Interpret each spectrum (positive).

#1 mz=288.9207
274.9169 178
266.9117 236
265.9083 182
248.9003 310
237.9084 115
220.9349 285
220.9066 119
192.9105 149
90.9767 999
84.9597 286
Reads as inorganic or metal-containing ion. It comes off at 0.2 min.

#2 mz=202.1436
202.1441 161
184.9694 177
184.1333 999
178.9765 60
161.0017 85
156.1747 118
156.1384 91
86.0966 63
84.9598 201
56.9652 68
Tentative composition C10H20NO3+. It comes off at 0.2 min.
Peaks: 202.1441 precursor; 184.1333 C10H18NO2+; 156.1384 C9H18NO+; 86.0966 C5H12N+

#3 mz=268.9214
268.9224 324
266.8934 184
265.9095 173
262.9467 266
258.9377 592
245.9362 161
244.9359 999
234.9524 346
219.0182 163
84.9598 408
Reads as inorganic or metal-containing ion. It comes off at 0.2 min.

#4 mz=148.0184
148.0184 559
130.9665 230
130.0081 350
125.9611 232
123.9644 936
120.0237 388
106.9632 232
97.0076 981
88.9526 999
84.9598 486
Precursor loses H2O to 130.0081, CO to 120.0237. No formula scored well. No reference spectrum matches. It comes off at 0.2 min.

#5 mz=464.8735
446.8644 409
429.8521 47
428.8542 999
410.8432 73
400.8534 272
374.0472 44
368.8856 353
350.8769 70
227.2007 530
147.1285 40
Reads as inorganic or metal-containing ion. It comes off at 0.2 min.

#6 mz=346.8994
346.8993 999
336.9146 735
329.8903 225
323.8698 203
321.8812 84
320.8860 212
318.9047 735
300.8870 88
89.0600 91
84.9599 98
Reads as inorganic or metal-containing ion. It comes off at 0.2 min.

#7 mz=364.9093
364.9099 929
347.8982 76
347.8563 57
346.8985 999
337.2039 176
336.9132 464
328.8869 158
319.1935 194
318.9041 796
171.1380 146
Reads as inorganic or metal-containing ion. It comes off at 0.2 min.

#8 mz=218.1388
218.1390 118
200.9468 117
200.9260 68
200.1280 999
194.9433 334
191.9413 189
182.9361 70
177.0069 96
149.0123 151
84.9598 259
Tentative composition C10H20NO4+. It comes off at 0.2 min.

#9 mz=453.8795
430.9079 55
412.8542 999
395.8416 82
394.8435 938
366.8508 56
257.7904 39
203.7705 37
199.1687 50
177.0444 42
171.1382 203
Reads as inorganic or metal-containing ion. It comes off at 0.2 min.

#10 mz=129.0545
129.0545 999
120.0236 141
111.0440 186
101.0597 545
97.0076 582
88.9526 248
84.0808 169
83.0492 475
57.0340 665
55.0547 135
Precursor loses H2O to 111.0440, CO to 101.0597, CH2O2 to 83.0492, C2H2O3 to 55.0547. By mass alone: 111.0440 C6H7O2+, 101.0597 C5H9O2+, 83.0492 C5H7O+, 57.0340 C3H5O+, 55.0547 C4H7+. No formula scored well. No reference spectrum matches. It comes off at 0.2 min.

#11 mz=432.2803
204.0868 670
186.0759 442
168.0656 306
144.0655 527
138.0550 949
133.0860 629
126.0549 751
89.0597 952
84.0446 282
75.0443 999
Tentative composition C18H42NO10+. This scan alone may not settle the call. It comes off at 0.2 min.
Peaks: 204.0868 C8H14NO5+; 186.0759 C8H12NO4+; 168.0656 C8H10NO3+; 89.0597 C4H9O2+; 75.0443 C3H7O2+

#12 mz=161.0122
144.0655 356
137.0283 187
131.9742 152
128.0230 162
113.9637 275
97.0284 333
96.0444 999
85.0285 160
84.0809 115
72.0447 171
Probably not a sample metabolite as such: calcium adduct ion, CaC4H9O4+. This scan alone may not settle the call. It comes off at 0.2 min.

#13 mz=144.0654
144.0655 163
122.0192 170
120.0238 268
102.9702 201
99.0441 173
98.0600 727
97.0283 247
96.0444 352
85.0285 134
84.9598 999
Composition C6H10NO3+; not identified further. May be an in-source fragment. It comes off at 0.2 min.
Peaks: 144.0655 precursor; 99.0441 C5H7O2+; 98.0600 C5H8NO+; 97.0283 C5H5O2+; 96.0444 C5H6NO+; 85.0285 C4H5O2+

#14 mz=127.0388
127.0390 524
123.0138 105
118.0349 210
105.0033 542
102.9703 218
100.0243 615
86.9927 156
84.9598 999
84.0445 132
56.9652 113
Composition C6H7O3+; not identified further. This scan alone may not settle the call. Much of the strong signal is not assigned to this ion. It comes off at 0.2 min.

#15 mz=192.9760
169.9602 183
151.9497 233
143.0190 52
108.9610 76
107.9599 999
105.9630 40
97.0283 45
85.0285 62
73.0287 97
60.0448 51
Probably not a sample metabolite as such: calcium adduct ion, CaC3H4N3O3Na+. This scan alone may not settle the call. It comes off at 0.2 min.

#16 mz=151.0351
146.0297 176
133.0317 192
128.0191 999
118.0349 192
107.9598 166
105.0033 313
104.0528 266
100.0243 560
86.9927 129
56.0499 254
Probably not a sample metabolite as such: magnesium adduct ion, MgC5H7N2O2+. This scan alone may not settle the call. It comes off at 0.3 min.

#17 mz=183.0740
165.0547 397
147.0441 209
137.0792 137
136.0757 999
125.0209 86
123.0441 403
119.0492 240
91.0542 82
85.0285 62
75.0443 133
Composition C6H12N2NaO3+; not identified further. This ion alone may not settle the call. Much of the strong signal is not assigned to this ion. It comes off at 0.3 min.

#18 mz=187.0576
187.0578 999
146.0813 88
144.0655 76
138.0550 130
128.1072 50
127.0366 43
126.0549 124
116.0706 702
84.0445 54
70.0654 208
By mass alone: 84.0445 C4H6NO+. No formula scored well. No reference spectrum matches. It comes off at 0.3 min.

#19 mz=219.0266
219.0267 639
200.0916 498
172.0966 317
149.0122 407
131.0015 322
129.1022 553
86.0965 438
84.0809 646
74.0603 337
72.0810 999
By mass alone: 74.0603 C3H8NO+. No formula scored well. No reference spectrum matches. It comes off at 0.3 min.

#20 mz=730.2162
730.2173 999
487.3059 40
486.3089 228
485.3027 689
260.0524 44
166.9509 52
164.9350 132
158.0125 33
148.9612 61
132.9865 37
Tentative composition C26H45KNO20+. This scan alone may not settle the call. It comes off at 0.3 min.

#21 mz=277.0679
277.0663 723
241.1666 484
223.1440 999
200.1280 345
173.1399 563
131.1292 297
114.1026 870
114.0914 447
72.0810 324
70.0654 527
By mass alone: 114.1026 C5H12N3+, 114.0914 C6H12NO+, 72.0810 C4H10N+, 70.0654 C4H8N+. Commonly read as 70.0654 (proline immonium), though other structures fit. No formula scored well. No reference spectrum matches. It comes off at 0.3 min.

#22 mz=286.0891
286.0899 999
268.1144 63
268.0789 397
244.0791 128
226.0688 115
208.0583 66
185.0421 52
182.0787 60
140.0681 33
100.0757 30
C10H17NNaO7+; most likely C10H17NO7 as [M+Na]+. No structure assigned. It comes off at 0.3 min.
Peaks: 286.0899 precursor; 268.0789 C10H15NNaO6+; 244.0791 C8H15NNaO6+; 226.0688 C8H13NNaO5+; 208.0583 C8H11NNaO4+; 185.0421 C6H10NaO5+; 182.0787 C7H13NNaO3+; 140.0681 C5H11NNaO2+; 100.0757 C5H10NO+

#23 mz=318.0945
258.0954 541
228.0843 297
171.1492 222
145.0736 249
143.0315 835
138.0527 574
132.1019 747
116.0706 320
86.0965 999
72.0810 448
Composition C11H21KNO7+; not identified further. This ion alone may not settle the call. It comes off at 0.3 min.

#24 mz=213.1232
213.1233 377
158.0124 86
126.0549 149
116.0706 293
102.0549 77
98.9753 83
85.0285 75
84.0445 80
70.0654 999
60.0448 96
C10H17N2O3+; most likely C10H16N2O3 as [M+H]+. No structure assigned. Class: Carboxylic acids and derivatives. It comes off at 0.3 min.
Peaks: 213.1233 precursor; 126.0549 C6H8NO2+; 116.0706 C5H10NO2+; 102.0549 C4H8NO2+; 85.0285 C4H5O2+; 84.0445 C4H6NO+; 70.0654 C4H8N+; 60.0448 C2H6NO+
Structure candidates for C10H16N2O3 [M+H]+, most likely first: Pro-Pro, O=C(O)C1CCCN1C(=O)C1CCCN1: 0.15; not listed: 0.85

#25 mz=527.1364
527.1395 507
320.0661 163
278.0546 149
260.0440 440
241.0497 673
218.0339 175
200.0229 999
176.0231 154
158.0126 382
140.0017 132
No formula scored well. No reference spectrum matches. It comes off at 0.3 min.

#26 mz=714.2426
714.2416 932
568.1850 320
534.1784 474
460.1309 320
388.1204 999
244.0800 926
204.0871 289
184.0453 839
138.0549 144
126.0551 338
Likely Glycan A-Type II Tetrasaccharide, CC(=O)NC1C(OC2C(O)C(CO)OC(OC3C(CO)OC(O)C(O)C3O)C2OC2OC(C)C(O)C(O)C2O)OC(CO)C(O)C1O or a close isomer (C26H45NO20, [M+Na]+). Class: Organooxygen compounds. It comes off at 0.3 min.
Peaks: 714.2416 precursor; 568.1850 C20H35NNaO16+; 534.1784 C20H33NNaO14+; 460.1309 C15H26NO15+; 388.1204 C14H23NNaO10+; 244.0800 C8H15NNaO6+; 204.0871 C8H14NO5+; 184.0453 C4H10NO7+; 138.0549 C7H8NO2+; 126.0551 C6H8NO2+

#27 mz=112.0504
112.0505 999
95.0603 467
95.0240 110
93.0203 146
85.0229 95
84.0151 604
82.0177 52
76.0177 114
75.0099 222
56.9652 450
C4H6N3O+; most likely C4H5N3O as [M+H]+. No structure assigned. Much of the strong signal is not assigned to this ion. It comes off at 0.3 min.

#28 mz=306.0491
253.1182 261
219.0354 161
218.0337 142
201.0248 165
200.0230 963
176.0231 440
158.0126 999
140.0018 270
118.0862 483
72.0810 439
Reads as metal adduct ion. It comes off at 0.3 min.

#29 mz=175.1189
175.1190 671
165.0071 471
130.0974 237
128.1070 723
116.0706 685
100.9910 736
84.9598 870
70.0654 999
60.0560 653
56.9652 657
Likely Arginine, NC(N)=NCCCC(N)C(=O)O (C6H14N4O2, [M+H]+). It comes off at 0.3 min.

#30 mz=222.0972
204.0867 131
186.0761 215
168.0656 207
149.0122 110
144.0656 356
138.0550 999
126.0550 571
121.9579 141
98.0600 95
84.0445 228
Likely N-acetylglucosamine, CC(=O)NC1C(O)OC(CO)C(O)C1O or a close isomer (C8H15NO6, [M+H]+). Class: Organooxygen compounds. It comes off at 0.3 min.
Peaks: 204.0867 C8H14NO5+; 186.0761 C8H12NO4+; 168.0656 C8H10NO3+; 144.0656 C6H10NO3+; 138.0550 C7H8NO2+; 126.0550 C6H8NO2+; 98.0600 C5H8NO+; 84.0445 C4H6NO+

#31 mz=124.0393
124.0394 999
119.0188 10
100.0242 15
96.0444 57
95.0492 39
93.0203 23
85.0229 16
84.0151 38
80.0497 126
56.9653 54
[M+H]+ of C6H5NO2; a weak lead is nicotinic acid, O=C(O)c1cccnc1 or something close to it. Class: Pyridines and derivatives. It comes off at 0.4 min.
Peaks: 124.0394 precursor; 96.0444 C5H6NO+; 93.0203 C5H3NO+•; 80.0497 C5H6N+
Structure candidates for C6H5NO2 [M+H]+, most likely first: nicotinic acid, O=C(O)c1cccnc1: 0.39; Isonicotinic acid, O=C(O)c1ccncc1: 0.12; not listed: 0.49

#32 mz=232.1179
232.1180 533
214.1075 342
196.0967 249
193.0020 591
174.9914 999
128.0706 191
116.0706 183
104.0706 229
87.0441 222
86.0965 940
Tentative composition C10H18NO5+. It comes off at 0.4 min.
Peaks: 232.1180 precursor; 214.1075 C10H16NO4+; 196.0967 C10H14NO3+; 128.0706 C6H10NO2+; 116.0706 C5H10NO2+; 104.0706 C4H10NO2+; 87.0441 C4H7O2+; 86.0965 C5H12N+

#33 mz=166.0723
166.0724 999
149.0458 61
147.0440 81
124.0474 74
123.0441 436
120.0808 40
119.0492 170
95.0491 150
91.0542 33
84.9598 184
Tentative composition C6H8N5O+. It comes off at 0.4 min.

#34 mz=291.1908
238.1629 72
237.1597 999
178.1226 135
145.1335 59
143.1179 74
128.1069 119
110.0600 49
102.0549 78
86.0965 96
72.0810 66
C13H27N2O5+; most likely C13H26N2O5 as [M+H]+. No structure assigned. This scan alone may not settle the call. It comes off at 0.4 min.
Peaks: 237.1597 C13H21N2O2+; 178.1226 C11H16NO+; 145.1335 C7H17N2O+; 143.1179 C7H15N2O+; 128.1069 C7H14NO+; 110.0600 C6H8NO+; 102.0549 C4H8NO2+; 86.0965 C5H12N+; 72.0810 C4H10N+

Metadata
Species: Homo sapiens
Acquired on: Q Exactive
Study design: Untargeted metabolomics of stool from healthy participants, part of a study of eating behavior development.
Clinical group: healthy
Material: stool
Extract: ethanol-water (9:1)
Method: C18 RP-UHPLC, Q Exactive, positive mode
Data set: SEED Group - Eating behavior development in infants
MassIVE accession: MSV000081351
